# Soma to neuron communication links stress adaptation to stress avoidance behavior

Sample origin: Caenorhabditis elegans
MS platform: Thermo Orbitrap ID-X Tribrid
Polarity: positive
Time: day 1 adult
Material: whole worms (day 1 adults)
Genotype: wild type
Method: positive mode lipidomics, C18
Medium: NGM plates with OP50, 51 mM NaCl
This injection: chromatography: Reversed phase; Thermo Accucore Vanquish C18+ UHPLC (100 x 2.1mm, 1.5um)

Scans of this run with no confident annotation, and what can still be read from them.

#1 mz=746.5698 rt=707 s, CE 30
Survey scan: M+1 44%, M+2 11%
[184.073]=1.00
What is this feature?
Likely formula C41H80NO8P ([M+H]+, ion C41H81NO8P+).
Peak formulas, by exact mass: 184.073 C5H15NO4P+

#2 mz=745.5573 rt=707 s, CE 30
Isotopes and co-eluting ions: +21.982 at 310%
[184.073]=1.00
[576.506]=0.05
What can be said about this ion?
Tentatively CCCCCCC=CCCCCCCCC(=O)OCC(COP(=O)(O)OCCN(C)C)OC(=O)CCCCCCCCC=CCCCCCCC or a related isomer (C41H78NO8P, [M+H]+). What was isolated is the M+1 isotope of that ion.

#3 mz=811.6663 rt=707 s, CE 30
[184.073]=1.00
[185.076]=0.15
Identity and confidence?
A weak lead: SM 42:3;O2, C47H91N2O6P, [M+H]+. The spectrum may be mixed.
Peak formulas, by exact mass: 184.073 C5H15NO4P+

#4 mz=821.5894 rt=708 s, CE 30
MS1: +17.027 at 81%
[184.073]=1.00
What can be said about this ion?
Tentative composition C47H83NO8P+.

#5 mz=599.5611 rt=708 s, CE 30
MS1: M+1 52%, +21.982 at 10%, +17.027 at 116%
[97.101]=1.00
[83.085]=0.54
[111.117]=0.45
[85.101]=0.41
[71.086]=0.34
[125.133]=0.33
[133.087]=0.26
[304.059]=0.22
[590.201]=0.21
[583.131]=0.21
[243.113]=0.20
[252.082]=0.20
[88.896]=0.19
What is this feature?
Likely formula C37H74O5 ([M+H]+, ion C37H75O5+). This scan alone may not settle the call.
Peak formulas, by exact mass: 71.086 C5H11+; 83.085 C6H11+; 85.101 C6H13+; 97.101 C7H13+; 111.117 C8H15+; 125.133 C9H17+

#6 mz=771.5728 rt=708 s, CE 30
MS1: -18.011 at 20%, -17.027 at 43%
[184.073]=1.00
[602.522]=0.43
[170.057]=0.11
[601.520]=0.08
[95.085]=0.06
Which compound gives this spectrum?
Tentatively PE-NMe2(18:2(9Z,12Z)/18:1(9Z)), CCCCCC=CCC=CCCCCCCCC(=O)OCC(COP(=O)(O)OCCN(C)C)OC(=O)CCCCCCCC=CCCCCCCCC or a related isomer (C43H80NO8P, [M+H]+). What was isolated is the M+1 isotope of that ion.

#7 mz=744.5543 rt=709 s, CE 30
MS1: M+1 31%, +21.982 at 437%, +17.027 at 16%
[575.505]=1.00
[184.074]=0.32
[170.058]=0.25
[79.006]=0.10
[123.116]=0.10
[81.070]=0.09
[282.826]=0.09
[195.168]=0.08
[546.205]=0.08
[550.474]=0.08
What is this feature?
Tentative composition C41H79NO8P+. This scan alone may not settle the call.
Peak formulas, by exact mass: 81.070 C6H9+; 123.116 C9H15+; 170.058 C4H13NO4P+; 575.505 C40H65NO+•

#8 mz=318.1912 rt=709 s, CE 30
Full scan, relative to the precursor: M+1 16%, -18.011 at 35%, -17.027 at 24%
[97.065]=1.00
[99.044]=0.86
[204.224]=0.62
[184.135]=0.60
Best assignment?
Tentative composition C15H28NO6+.
Peak formulas, by exact mass: 97.065 C6H9O+; 99.044 C5H7O2+
